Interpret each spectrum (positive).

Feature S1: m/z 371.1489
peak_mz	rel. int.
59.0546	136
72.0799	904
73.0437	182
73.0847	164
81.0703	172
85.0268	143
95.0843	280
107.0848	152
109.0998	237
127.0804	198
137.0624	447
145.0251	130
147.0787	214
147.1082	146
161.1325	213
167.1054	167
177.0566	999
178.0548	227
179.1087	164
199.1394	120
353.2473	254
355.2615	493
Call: Tentative composition C21H23O6+. Some main peaks are unassigned, so the spectrum may be mixed. Elutes at 49 s.

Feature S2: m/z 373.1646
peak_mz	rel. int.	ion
57.0696	602	C4H9+
67.0570	68
69.0694	87	C5H9+
71.0857	450	C5H11+
81.0690	361	C6H9+
83.0850	207	C6H11+
85.0649	72	C5H9O+
85.0994	340
86.0590	72
95.0850	439	C7H11+
97.1012	207	C7H13+
109.1000	290	C8H13+
111.1162	113	C8H15+
123.1147	325
137.0564	117
159.1161	67	C12H15+
193.1212	69	C12H17O2+
267.2672	184
269.2224	70
285.2794	174
341.3039	999
355.2666	93
Call: C21H25O6+; most likely C21H24O6 as [M+H]+. No structure assigned. This scan alone may not settle the call. (p = 0.72). Elutes at 50 s.

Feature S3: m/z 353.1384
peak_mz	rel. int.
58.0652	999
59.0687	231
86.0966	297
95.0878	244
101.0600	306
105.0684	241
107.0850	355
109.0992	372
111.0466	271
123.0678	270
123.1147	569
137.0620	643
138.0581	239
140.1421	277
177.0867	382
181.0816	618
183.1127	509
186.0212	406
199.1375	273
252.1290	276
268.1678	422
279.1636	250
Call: Fragments with one fitting formula: 140.1421 C9H18N+, 107.0850 C8H11+, 101.0600 C5H9O2+, 86.0966 C5H12N+, 58.0652 C3H8N+. Elutes at 51 s.

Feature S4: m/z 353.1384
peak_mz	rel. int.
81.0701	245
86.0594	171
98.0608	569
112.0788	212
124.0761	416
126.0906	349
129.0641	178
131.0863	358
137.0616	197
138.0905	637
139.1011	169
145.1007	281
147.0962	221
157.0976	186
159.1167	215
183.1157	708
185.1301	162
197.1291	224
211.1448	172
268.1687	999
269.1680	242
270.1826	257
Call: Fragments with one fitting formula: 159.1167 C12H15+, 145.1007 C11H13+, 124.0761 C7H10NO+, 98.0608 C5H8NO+, 86.0594 C4H8NO+, 81.0701 C6H9+. Elutes at 55 s.

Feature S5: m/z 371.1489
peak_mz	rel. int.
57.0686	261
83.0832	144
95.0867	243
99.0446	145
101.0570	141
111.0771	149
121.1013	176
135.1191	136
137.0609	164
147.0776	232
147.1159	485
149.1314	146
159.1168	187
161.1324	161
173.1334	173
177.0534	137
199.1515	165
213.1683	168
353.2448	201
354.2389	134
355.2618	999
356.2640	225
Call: Tentative composition C21H23O6+. This scan alone may not settle the call. Some main peaks are unassigned, so the spectrum may be mixed. Elutes at 56 s.

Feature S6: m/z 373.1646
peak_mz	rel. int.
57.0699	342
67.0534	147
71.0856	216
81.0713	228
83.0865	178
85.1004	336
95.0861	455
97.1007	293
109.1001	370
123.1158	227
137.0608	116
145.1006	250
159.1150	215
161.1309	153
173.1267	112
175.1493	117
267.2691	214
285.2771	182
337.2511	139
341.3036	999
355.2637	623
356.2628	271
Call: Fragments with one fitting formula: 145.1006 C11H13+, 123.1158 C9H15+, 109.1001 C8H13+, 97.1007 C7H13+, 95.0861 C7H11+, 85.1004 C6H13+, 71.0856 C5H11+, 67.0534 C5H7+, 57.0699 C4H9+. Elutes at 57 s.

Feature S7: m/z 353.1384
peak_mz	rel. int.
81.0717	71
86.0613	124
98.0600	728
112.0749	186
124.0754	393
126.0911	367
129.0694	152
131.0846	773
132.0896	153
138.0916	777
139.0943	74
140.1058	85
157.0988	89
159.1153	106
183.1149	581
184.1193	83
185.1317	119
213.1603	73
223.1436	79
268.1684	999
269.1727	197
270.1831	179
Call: Fragments with one fitting formula: 138.0916 C8H12NO+, 131.0846 C10H11+, 129.0694 C10H9+, 98.0600 C5H8NO+. Elutes at 58 s.

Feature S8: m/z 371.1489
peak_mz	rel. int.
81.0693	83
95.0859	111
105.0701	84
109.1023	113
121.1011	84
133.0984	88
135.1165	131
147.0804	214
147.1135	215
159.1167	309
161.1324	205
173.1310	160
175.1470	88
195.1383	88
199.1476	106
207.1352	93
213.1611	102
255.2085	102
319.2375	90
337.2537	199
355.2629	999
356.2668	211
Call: Fragments with one fitting formula: 161.1324 C12H17+, 159.1167 C12H15+, 135.1165 C10H15+, 121.1011 C9H13+, 105.0701 C8H9+, 95.0859 C7H11+, 81.0693 C6H9+. Elutes at 60 s.

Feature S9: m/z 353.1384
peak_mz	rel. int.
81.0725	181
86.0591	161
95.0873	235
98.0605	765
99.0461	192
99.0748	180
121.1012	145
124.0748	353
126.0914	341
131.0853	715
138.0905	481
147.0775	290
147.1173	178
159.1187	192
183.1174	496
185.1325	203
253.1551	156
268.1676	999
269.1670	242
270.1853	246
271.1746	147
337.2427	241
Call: Fragments with one fitting formula: 147.1173 C11H15+, 131.0853 C10H11+, 126.0914 C7H12NO+, 121.1012 C9H13+, 98.0605 C5H8NO+, 86.0591 C4H8NO+. Elutes at 62 s.

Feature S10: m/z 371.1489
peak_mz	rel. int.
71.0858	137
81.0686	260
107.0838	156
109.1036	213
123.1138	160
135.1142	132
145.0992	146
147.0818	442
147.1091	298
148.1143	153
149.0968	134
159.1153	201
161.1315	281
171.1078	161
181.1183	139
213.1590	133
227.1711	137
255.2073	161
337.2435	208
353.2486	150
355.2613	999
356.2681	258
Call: Fragments with one fitting formula: 161.1315 C12H17+, 71.0858 C5H11+. Elutes at 63 s.

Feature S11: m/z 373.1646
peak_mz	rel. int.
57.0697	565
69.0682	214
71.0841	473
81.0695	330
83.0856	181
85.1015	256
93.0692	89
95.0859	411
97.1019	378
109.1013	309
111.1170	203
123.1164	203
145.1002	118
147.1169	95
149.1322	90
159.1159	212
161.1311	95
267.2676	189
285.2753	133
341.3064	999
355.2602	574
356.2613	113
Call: Fragments with one fitting formula: 159.1159 C12H15+, 149.1322 C11H17+, 147.1169 C11H15+, 145.1002 C11H13+, 123.1164 C9H15+, 111.1170 C8H15+, 109.1013 C8H13+, 97.1019 C7H13+, 95.0859 C7H11+, 93.0692 C7H9+, 85.1015 C6H13+, 83.0856 C6H11+, 81.0695 C6H9+, 57.0697 C4H9+. Elutes at 64 s.

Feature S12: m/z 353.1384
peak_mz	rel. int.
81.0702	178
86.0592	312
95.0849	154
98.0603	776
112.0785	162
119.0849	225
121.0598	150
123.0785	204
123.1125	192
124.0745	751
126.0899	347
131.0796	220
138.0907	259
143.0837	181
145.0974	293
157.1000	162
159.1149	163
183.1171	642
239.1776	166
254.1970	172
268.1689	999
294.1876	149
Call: Fragments with one fitting formula: 157.1000 C12H13+, 119.0849 C9H11+, 98.0603 C5H8NO+, 95.0849 C7H11+, 86.0592 C4H8NO+, 81.0702 C6H9+. Elutes at 65 s.

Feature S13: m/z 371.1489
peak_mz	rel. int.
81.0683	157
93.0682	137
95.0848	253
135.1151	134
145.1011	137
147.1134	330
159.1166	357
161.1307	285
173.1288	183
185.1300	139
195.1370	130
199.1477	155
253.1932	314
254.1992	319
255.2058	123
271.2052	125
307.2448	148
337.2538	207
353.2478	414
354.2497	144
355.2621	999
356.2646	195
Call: Fragments with one fitting formula: 159.1166 C12H15+, 145.1011 C11H13+, 95.0848 C7H11+. Elutes at 67 s.

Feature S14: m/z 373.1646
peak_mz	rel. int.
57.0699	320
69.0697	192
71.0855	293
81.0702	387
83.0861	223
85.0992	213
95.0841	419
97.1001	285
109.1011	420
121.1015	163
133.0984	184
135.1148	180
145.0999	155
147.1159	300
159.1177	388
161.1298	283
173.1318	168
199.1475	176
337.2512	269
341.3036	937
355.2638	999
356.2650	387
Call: Fragments with one fitting formula: 173.1318 C13H17+, 147.1159 C11H15+, 121.1015 C9H13+, 109.1011 C8H13+, 97.1001 C7H13+, 83.0861 C6H11+, 81.0702 C6H9+, 71.0855 C5H11+, 69.0697 C5H9+, 57.0699 C4H9+. Elutes at 68 s.

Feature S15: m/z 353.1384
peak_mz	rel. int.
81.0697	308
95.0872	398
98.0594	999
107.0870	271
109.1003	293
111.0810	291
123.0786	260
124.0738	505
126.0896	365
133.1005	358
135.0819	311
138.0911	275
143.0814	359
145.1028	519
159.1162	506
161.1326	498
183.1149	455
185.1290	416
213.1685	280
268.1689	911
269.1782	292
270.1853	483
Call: Fragments with one fitting formula: 159.1162 C12H15+, 133.1005 C10H13+, 111.0810 C7H11O+, 109.1003 C8H13+, 81.0697 C6H9+. Elutes at 69 s.

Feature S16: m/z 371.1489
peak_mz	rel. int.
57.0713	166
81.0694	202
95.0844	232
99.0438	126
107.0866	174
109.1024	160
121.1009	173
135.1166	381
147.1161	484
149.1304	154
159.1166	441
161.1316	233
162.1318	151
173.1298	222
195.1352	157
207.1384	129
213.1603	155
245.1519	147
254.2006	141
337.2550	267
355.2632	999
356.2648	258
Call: Fragments with one fitting formula: 161.1316 C12H17+, 159.1166 C12H15+, 147.1161 C11H15+, 135.1166 C10H15+, 121.1009 C9H13+, 81.0694 C6H9+. Elutes at 70 s.

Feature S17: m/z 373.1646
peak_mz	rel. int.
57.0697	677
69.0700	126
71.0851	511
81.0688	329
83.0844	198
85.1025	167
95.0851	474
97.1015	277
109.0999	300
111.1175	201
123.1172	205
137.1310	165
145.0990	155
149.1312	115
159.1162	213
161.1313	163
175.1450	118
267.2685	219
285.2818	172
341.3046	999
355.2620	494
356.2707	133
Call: Fragments with one fitting formula: 161.1313 C12H17+, 159.1162 C12H15+, 149.1312 C11H17+, 123.1172 C9H15+, 111.1175 C8H15+, 97.1015 C7H13+, 95.0851 C7H11+, 83.0844 C6H11+, 81.0688 C6H9+, 71.0851 C5H11+, 69.0700 C5H9+, 57.0697 C4H9+. Elutes at 71 s.

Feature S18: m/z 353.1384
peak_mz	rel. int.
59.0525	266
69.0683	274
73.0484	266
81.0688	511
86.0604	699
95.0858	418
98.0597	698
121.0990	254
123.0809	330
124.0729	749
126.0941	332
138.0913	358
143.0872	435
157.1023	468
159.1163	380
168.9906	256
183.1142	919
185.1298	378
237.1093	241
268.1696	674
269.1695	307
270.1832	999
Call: Fragments with one fitting formula: 159.1163 C12H15+, 138.0913 C8H12NO+, 123.0809 C8H11O+, 95.0858 C7H11+, 86.0604 C4H8NO+, 81.0688 C6H9+. Elutes at 72 s.

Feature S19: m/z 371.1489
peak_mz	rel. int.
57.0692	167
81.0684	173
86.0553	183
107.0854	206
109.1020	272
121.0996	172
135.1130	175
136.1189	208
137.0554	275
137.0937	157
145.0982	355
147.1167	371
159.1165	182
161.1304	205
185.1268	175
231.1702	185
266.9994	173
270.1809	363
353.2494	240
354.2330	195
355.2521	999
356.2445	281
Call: Fragments with one fitting formula: 159.1165 C12H15+, 147.1167 C11H15+, 107.0854 C8H11+, 57.0692 C4H9+. Elutes at 74 s.

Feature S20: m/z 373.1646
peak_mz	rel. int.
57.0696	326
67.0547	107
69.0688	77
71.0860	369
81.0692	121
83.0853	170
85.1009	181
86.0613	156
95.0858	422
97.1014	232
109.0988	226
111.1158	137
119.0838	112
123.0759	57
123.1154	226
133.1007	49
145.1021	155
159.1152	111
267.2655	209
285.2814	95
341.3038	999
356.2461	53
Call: Fragments with one fitting formula: 111.1158 C8H15+, 97.1014 C7H13+, 95.0858 C7H11+, 85.1009 C6H13+, 83.0853 C6H11+, 81.0692 C6H9+, 71.0860 C5H11+, 69.0688 C5H9+, 67.0547 C5H7+, 57.0696 C4H9+. Elutes at 75 s.

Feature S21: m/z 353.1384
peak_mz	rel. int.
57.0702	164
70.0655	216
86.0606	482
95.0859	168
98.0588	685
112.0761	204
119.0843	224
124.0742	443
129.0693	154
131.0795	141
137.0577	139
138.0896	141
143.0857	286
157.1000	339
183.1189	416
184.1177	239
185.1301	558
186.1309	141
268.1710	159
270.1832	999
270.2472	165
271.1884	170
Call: Fragments with one fitting formula: 157.1000 C12H13+, 143.0857 C11H11+, 129.0693 C10H9+, 112.0761 C6H10NO+, 95.0859 C7H11+, 86.0606 C4H8NO+, 70.0655 C4H8N+, 57.0702 C4H9+. Elutes at 76 s.

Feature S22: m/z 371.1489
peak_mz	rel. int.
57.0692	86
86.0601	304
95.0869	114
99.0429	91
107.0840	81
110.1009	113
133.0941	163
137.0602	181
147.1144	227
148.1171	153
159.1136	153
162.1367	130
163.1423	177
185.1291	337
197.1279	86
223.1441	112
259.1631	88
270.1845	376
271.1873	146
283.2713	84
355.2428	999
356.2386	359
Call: Fragments with one fitting formula: 137.0602 C8H9O2+, 86.0601 C4H8NO+, 57.0692 C4H9+. Elutes at 77 s.

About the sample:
Source: Homo sapiens
MS platform: 6520 Quadrupole Time-of-Flight LC/MS
Study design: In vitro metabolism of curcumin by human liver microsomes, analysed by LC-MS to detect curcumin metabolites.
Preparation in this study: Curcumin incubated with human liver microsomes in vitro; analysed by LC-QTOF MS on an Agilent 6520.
Setting: in vitro incubation
Treatment: curcumin
Material: human liver microsomes
Project: curcumin metabolite by human liver microsomes in vitro
Accession: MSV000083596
